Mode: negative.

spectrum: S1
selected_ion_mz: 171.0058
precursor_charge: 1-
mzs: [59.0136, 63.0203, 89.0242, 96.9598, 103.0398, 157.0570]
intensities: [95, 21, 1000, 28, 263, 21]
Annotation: No annotation. Retention 4.4 min. Collision energy 25.

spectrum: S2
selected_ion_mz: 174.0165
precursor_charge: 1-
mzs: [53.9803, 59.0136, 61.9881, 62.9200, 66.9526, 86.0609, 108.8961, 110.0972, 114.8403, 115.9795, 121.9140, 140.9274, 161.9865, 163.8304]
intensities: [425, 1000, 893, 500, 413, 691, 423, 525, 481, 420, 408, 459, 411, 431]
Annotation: Reads as inorganic or metal-containing ion. Confidence 0.65. Retention 4.4 min. Collision energy 25.

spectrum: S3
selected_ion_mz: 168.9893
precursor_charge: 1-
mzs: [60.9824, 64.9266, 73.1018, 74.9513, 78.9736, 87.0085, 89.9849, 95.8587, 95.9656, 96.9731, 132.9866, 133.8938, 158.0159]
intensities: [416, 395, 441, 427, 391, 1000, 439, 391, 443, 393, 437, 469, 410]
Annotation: Reads as inorganic or metal-containing ion. Confidence 0.65. Retention 4.4 min. Collision energy 25.

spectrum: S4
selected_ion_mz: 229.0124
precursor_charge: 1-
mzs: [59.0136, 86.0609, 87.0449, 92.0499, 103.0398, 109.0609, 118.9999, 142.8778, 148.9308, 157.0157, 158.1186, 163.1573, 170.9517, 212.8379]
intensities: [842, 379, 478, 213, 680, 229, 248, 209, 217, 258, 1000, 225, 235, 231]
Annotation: Best ion formula, uncertain: C5H10O8P-. This scan alone may not settle the call. Much of the strong signal is not assigned to this ion. Retention 4.4 min. Collision energy 30.

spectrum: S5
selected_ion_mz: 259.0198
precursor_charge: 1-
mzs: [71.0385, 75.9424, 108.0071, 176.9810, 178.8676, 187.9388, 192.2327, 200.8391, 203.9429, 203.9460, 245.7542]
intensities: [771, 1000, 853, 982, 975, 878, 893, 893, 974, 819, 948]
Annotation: Reads as inorganic or metal-containing ion. Confidence 0.65. Retention 4.4 min. Collision energy 20.

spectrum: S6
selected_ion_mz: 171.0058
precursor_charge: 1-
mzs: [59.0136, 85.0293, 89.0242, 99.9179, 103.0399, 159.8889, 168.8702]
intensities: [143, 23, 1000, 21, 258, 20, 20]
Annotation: Not annotated. Retention 4.4 min. Collision energy 25.

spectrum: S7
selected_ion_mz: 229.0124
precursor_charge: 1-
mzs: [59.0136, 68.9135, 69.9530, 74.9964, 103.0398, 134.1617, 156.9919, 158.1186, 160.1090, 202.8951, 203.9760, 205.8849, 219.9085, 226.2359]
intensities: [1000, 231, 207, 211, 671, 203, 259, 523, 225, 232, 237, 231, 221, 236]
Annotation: Best ion formula, uncertain: C5H10O8P-. This scan alone may not settle the call. Much of the strong signal is not assigned to this ion. Retention 4.4 min. Collision energy 30.

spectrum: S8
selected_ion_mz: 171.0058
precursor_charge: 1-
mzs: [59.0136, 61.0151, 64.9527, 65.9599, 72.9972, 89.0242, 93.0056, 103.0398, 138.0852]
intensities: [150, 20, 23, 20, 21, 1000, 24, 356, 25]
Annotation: No confident match or formula. Retention 4.4 min. Collision energy 25.

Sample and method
Species: Mus musculus
Acquired on: Thermo Scientific Orbitrap Fusion
Genotype: Gpd2 knockout
Time: 2 days
Treatment: water (control)
Material: liver
Method: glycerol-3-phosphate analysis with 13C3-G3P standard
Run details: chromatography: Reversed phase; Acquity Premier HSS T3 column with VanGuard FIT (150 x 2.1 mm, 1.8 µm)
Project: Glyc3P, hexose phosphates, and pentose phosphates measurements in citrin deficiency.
